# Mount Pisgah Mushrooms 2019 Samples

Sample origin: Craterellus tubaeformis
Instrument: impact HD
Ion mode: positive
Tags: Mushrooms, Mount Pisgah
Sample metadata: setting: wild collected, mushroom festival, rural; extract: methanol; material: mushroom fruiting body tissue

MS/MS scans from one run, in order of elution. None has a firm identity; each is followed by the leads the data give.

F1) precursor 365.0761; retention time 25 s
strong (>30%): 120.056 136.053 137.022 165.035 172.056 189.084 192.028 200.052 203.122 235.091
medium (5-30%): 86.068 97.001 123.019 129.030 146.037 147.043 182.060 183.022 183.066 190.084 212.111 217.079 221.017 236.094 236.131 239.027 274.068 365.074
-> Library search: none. No formula scored well. Low-mass fragments fit 123.019 C5H3N2O2+.

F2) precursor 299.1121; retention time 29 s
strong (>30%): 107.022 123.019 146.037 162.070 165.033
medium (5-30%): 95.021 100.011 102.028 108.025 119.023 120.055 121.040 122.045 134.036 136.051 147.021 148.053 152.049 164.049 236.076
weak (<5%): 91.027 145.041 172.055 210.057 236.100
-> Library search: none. No formula scored well. Low-mass fragments fit 123.019 C5H3N2O2+, 120.055 C6H6N3+.

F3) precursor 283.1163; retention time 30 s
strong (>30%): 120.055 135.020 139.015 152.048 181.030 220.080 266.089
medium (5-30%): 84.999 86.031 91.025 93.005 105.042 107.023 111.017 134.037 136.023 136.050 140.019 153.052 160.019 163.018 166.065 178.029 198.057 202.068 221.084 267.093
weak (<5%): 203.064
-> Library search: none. No formula scored well. Losses from the precursor: NH3 to 266.089. Low-mass fragments fit 120.055 C6H6N3+.

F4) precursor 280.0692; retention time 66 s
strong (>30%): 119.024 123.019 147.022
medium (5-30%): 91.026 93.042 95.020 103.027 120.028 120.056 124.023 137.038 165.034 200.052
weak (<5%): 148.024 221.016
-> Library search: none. No formula scored well. Low-mass fragments fit 123.019 C5H3N2O2+, 120.056 C6H6N3+.

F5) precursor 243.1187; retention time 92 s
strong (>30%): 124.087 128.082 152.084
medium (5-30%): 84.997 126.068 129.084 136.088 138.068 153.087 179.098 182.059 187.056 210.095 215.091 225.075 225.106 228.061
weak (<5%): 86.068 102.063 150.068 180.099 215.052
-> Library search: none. No formula scored well. Losses from the precursor: C4H8 to 187.056. Low-mass fragments fit 128.082 C5H10N3O+.

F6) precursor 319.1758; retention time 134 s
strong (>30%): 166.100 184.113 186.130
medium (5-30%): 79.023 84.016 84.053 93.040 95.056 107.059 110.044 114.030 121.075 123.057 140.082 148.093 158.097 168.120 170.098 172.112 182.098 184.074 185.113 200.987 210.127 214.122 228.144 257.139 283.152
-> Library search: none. No formula scored well. Low-mass fragments fit 172.112 C12H14N+, 158.097 C11H12N+, 121.075 C7H9N2+.

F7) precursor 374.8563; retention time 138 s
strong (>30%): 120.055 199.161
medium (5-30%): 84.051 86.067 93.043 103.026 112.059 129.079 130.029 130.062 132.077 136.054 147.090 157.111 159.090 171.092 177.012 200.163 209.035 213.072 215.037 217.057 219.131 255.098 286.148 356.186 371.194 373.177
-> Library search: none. No formula scored well. Low-mass fragments fit 120.055 C6H6N3+.

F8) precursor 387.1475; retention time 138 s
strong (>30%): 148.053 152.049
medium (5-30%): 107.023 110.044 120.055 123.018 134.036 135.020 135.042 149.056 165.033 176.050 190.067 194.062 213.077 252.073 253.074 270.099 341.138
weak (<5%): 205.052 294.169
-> Best ion formula, uncertain: C19H20FN4O4+.
Peak formulas, by exact mass: m/z 110.044 C2H8NO4+ | m/z 120.055 C6H6N3+ | m/z 123.018 C5H3N2O2+ | m/z 135.020 C3H4FN2O3+ | m/z 152.049 C11H6N+ | m/z 190.067 C11H9FNO+ | m/z 194.062 C10H9FNO2+ | m/z 213.077 C11H9N4O+ | m/z 253.074 C10H10FN4O3+ | m/z 341.138 C18H19N3O4+•

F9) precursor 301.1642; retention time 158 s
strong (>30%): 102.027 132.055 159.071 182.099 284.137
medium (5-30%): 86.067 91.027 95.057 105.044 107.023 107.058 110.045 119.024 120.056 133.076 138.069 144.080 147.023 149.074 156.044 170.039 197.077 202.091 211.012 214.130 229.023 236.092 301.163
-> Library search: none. No formula scored well. Losses from the precursor: NH3 to 284.137. Low-mass fragments fit 133.076 C8H9N2+, 132.055 C7H6N3+, 105.044 C6H5N2+.

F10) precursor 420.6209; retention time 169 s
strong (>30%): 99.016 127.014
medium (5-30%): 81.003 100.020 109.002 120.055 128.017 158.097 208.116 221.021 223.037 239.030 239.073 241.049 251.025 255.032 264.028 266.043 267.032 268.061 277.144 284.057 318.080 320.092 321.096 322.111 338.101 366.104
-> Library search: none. No formula scored well. Low-mass fragments fit 158.097 C11H12N+, 120.055 C6H6N3+.

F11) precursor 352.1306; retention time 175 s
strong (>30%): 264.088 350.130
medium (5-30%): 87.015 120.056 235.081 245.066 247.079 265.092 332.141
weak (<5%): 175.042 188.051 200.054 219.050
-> Best ion formula, uncertain: C19H18N3O4+.
Peak formulas, by exact mass: m/z 120.056 C6H6N3+ | m/z 264.088 C16H12N2O2+•

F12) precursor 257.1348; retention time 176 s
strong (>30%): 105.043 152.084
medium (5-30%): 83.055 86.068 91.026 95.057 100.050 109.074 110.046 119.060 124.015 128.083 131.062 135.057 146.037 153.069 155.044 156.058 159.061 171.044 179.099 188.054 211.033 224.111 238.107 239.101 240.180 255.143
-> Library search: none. No formula scored well. Low-mass fragments fit 119.060 C7H7N2+, 100.050 C3H6N3O+.

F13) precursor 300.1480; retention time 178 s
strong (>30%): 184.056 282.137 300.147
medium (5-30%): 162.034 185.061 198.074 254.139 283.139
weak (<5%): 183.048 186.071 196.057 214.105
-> Best ion formula, uncertain: C14H23ClN3O2+.

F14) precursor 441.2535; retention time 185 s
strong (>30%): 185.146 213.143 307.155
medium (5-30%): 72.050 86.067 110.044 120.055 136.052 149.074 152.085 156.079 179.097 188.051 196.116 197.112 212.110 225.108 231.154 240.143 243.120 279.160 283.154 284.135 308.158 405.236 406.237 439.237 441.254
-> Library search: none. No formula scored well. Low-mass fragments fit 120.055 C6H6N3+.

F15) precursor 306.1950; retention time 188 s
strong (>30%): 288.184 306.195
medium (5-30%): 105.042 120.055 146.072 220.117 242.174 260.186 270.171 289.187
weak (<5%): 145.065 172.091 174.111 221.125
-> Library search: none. No formula scored well. Losses from the precursor: H2O to 288.184. Low-mass fragments fit 120.055 C6H6N3+.

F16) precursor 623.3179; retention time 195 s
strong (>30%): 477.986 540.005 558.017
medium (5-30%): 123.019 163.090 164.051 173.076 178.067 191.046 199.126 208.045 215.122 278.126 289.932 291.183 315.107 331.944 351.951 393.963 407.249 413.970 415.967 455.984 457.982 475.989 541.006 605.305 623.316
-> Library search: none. No formula scored well. Losses from the precursor: H2O to 605.305. Low-mass fragments fit 123.019 C5H3N2O2+.

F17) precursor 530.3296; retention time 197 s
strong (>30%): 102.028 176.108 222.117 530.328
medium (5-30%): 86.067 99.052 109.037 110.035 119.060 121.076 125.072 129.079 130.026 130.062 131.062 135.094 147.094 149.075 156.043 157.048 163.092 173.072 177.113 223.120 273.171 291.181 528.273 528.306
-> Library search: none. No formula scored well. Low-mass fragments fit 121.076 C7H9N2+, 119.060 C7H7N2+, 110.035 C4H4N3O+.

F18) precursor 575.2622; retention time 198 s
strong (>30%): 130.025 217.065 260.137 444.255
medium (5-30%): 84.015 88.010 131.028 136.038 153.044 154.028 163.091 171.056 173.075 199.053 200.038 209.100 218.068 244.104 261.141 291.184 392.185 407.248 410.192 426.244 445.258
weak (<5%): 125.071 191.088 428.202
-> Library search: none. Ranked ion formulas (unconfirmed): C30H43N2O5S2+ 0.28.

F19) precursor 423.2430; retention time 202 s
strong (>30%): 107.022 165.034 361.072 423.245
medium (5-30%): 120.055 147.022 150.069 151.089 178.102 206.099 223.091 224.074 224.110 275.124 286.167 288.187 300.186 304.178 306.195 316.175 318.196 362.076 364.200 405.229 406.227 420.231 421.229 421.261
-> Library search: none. No formula scored well. Low-mass fragments fit 120.055 C6H6N3+.
